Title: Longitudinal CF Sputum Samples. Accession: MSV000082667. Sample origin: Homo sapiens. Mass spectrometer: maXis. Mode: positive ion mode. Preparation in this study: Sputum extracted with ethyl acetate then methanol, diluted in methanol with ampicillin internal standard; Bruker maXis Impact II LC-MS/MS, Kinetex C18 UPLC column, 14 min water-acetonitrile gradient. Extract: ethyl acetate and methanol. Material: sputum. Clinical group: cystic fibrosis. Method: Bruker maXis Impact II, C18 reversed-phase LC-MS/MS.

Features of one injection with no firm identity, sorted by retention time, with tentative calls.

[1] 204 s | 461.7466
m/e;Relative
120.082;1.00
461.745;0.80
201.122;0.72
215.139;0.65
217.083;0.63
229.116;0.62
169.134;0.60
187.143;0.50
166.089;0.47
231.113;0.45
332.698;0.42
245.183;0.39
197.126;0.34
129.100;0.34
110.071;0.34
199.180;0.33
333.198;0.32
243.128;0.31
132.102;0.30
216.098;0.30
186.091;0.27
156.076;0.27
Low-mass fragments fit 156.076 C6H10N3O2+, 132.102 C6H14NO2+, 110.071 C5H8N3+.

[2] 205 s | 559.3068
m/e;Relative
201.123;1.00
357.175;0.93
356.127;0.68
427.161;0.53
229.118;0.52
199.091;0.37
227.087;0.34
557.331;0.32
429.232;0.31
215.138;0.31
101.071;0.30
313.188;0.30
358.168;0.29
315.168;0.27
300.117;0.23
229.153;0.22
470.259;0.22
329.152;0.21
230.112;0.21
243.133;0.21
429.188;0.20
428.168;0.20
Tentative composition C24H43N6O9+. A better scan would help confirm this. (p = 0.73).
Peak assignments: 470.259 C21H36N5O7+; 429.232 C19H33N4O7+; 429.188 C22H27N3O6+•; 357.175 C15H25N4O6+; 315.168 C15H25NO6+•; 313.188 C16H27NO5+•; 243.133 C11H19N2O4+; 230.112 C7H14N6O3+•; 229.153 C11H21N2O3+; 229.118 C10H17N2O4+; 215.138 C10H19N2O3+; 201.123 C9H17N2O3+; 101.071 C4H9N2O+

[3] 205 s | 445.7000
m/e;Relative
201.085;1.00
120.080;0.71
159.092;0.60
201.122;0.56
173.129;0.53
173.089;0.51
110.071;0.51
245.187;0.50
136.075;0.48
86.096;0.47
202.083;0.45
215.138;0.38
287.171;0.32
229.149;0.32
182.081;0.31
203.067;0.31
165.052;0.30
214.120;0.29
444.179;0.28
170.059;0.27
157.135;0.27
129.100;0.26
Low-mass fragments fit 159.092 C10H11N2+, 136.075 C8H10NO+, 120.080 C8H10N+, 110.071 C5H8N3+, 86.096 C5H12N+.

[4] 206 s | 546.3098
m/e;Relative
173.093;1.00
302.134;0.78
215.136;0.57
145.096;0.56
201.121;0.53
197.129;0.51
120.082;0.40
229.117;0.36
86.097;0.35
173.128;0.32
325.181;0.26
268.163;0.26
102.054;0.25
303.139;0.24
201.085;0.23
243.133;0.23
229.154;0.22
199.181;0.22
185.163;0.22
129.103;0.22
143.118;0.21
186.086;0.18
Low-mass fragments fit 173.128 C8H17N2O2+, 145.096 C6H13N2O2+, 143.118 C7H15N2O+, 86.097 C5H12N+.

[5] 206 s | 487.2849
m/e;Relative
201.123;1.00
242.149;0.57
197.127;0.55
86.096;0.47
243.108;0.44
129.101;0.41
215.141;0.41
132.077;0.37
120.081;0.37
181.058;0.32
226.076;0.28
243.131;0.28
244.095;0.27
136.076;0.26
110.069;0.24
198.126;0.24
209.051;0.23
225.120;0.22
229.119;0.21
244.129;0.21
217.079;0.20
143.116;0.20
Low-mass fragments fit 136.076 C8H10NO+, 120.081 C8H10N+, 86.096 C5H12N+.

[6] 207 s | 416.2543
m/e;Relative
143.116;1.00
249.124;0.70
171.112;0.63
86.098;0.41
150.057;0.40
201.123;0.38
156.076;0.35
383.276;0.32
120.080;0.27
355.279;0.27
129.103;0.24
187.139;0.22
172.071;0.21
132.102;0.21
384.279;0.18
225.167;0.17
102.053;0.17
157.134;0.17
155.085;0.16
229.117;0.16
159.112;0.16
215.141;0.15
Low-mass fragments fit 172.071 C6H10N3O3+, 171.112 C8H15N2O2+, 159.112 C7H15N2O2+, 157.134 C8H17N2O+, 156.076 C6H10N3O2+, 155.085 C12H11+, 120.080 C8H10N+.

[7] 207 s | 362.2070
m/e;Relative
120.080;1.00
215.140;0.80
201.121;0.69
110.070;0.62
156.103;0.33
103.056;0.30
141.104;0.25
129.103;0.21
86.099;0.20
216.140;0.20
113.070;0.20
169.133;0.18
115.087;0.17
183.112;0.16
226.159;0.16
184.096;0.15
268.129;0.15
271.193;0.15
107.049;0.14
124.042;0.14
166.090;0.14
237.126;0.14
Ion formula C19H28N3O4+; adduct and structure open. A better scan would help confirm this. (p = 0.95).
Peak assignments: 271.193 C18H25NO+•; 268.129 C12H18N3O4+; 237.126 C17H17O+; 226.159 C16H20N+; 184.096 C9H14NO3+; 183.112 C9H15N2O2+; 169.133 C9H17N2O+; 129.103 C6H13N2O+; 120.080 C8H10N+; 115.087 C5H11N2O+; 113.070 C5H9N2O+; 110.070 C5H8N3+; 107.049 C7H7O+

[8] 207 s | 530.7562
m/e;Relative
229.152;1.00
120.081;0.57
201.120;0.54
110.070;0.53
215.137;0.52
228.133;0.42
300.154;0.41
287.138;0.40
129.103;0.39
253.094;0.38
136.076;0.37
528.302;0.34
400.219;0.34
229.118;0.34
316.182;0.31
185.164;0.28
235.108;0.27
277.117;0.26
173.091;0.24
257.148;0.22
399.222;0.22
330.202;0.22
Low-mass fragments fit 173.091 C7H13N2O3+, 136.076 C8H10NO+, 120.081 C8H10N+.
